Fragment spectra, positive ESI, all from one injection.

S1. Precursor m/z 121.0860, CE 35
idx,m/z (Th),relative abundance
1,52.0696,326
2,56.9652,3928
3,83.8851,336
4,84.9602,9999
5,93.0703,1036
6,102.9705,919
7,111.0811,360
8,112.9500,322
Best ion formula, uncertain: C5H13O3+. Another ion of the same compound would help confirm this. Much of the strong signal is not assigned to this ion. The spectrum may be mixed. RT = 142 s

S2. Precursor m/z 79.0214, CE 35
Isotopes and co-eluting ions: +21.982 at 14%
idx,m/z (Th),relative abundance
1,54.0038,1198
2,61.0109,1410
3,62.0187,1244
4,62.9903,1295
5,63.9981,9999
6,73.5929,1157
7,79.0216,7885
[M+H]+ of C2H6OS, probably Dimethyl sulfoxide, C[S+](C)[O-]. (p = 0.89). RT = 139 s.
Ranked candidates for C2H6OS [M+H]+: Dimethyl sulfoxide, C[S+](C)[O-], p=89%; none of these, p=11%
Peaks: m/z 61.0109 C2H5S+ (loss of H2O); m/z 62.9903 CH3OS+ (loss of CH4); m/z 79.0216 C2H7OS+ precursor

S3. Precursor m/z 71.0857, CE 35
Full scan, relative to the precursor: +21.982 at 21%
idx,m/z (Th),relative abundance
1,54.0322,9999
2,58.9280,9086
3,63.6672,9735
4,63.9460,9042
Best ion formula, uncertain: C5H11+. Much of the strong signal is not assigned to this ion. RT = 139 s

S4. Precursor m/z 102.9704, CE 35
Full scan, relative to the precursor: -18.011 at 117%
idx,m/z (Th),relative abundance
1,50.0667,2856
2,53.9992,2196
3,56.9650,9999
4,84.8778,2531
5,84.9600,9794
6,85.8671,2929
Reads as inorganic or metal-containing ion. (p = 0.65). RT = 142 s

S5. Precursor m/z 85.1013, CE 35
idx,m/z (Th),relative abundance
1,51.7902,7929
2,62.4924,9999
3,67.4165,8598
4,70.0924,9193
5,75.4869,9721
Composition C6H13+; not identified further. This scan alone may not settle the call. Much of the strong signal is not assigned to this ion. The spectrum may be mixed. RT = 138 s

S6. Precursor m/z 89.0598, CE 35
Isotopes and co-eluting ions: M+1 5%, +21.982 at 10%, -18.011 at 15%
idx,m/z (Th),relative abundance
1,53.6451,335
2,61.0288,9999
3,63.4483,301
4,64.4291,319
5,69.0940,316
[M+H]+ of C4H8O2, probably Ethyl acetate, CCOC(C)=O. This scan alone may not settle the call. (p = 0.76). RT = 138 s.
Ranked candidates for C4H8O2 [M+H]+: Ethyl acetate, CCOC(C)=O, p=76%; none of these, p=24%
Peaks: m/z 61.0288 C2H5O2+ (loss of C2H4)

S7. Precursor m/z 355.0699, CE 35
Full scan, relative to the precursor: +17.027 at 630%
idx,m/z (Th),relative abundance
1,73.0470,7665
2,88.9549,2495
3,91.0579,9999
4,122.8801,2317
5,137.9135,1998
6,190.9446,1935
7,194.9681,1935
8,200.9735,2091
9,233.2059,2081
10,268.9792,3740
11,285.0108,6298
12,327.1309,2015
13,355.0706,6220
Reads as siloxane background ion. (p = 0.95). RT = 139 s

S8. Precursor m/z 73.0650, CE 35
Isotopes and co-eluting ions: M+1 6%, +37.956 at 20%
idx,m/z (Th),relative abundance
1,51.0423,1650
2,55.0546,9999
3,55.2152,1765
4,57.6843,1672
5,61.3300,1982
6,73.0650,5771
Likely formula C4H8O ([M+H]+, ion C4H9O+). This scan alone may not settle the call. (p = 0.84). RT = 141 s.
Ranked candidates for C4H8O [M+H]+: 2-methylpropanal, CC(C)C=O, p=23%; Butanal, CCCC=O, p=22%; Cyclobutanol, OC1CCC1, p=8%; Butanone, CCC(C)=O, p=7%; none of these, p=40%
Peaks: m/z 55.0546 C4H7+ (loss of H2O); m/z 73.0650 C4H9O+ precursor

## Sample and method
Source: Vibrio cholerae
MS platform: Thermo Fusion Orbitrap
Material: bacterial cells
Strain: N16961 background
Method: rp pos
Sample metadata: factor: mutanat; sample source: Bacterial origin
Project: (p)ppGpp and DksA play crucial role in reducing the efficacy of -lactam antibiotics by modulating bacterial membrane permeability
